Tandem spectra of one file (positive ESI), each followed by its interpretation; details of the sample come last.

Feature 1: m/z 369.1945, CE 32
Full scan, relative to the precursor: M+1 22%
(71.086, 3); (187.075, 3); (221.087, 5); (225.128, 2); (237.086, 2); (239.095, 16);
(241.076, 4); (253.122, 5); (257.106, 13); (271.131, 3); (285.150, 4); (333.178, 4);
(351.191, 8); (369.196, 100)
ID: By mass alone: 71.086 C5H11+. It comes off at 12.7 min.

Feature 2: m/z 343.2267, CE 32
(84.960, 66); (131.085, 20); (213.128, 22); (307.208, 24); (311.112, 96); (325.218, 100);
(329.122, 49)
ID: The ion is C22H31O3+. This scan alone may not settle the call. The spectrum may be mixed. It comes off at 12.7 min.

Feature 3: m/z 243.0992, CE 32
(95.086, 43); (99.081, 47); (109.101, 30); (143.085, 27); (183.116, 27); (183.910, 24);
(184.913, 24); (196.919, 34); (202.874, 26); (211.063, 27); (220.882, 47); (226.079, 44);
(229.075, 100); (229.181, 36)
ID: By mass alone: 143.085 C11H11+, 109.101 C8H13+, 99.081 C6H11O+. The spectrum may be mixed. It comes off at 12.7 min.

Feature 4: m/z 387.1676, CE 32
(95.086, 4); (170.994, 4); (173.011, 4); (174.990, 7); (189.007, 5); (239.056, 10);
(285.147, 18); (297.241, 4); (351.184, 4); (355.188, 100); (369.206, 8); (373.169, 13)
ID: Ranked ion formulas (unconfirmed): C17H28N2O6P+ (57% of fragment height). The spectrum may be mixed. It comes off at 12.7 min.

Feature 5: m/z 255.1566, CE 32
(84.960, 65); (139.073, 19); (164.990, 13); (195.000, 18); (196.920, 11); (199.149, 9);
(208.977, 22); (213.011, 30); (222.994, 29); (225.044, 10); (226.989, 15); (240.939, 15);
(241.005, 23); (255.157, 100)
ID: No annotation. The spectrum may be mixed. It comes off at 12.7 min.

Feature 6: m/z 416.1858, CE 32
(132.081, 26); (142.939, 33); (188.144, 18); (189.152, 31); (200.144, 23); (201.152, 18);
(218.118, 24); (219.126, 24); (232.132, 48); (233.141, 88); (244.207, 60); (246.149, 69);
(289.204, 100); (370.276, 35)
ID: By mass alone: 132.081 C9H10N+. The spectrum may be mixed. It comes off at 12.7 min.

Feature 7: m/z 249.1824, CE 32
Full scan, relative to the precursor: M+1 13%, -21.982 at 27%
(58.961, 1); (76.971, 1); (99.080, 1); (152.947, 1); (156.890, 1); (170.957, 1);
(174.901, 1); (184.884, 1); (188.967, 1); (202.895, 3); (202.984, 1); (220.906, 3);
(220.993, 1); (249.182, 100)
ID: The ion is C14H26NaO2+. This ion alone may not settle the call. It comes off at 12.7 min.

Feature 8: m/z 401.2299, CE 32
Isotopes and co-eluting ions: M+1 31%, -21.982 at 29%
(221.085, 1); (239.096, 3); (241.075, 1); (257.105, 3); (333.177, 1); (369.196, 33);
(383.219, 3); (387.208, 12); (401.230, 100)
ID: The ion is C22H34NaO5+. This scan alone may not settle the call. It comes off at 12.7 min.

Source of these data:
Source: Homo sapiens
Acquired on: Thermo Q Exactive HF-X Orbitrap
Study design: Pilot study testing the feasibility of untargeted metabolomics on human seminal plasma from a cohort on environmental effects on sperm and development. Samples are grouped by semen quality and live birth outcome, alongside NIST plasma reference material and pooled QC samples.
Material: seminal plasma
Birth outcome: Not-live birth
Clinical group: low semen quality
Sample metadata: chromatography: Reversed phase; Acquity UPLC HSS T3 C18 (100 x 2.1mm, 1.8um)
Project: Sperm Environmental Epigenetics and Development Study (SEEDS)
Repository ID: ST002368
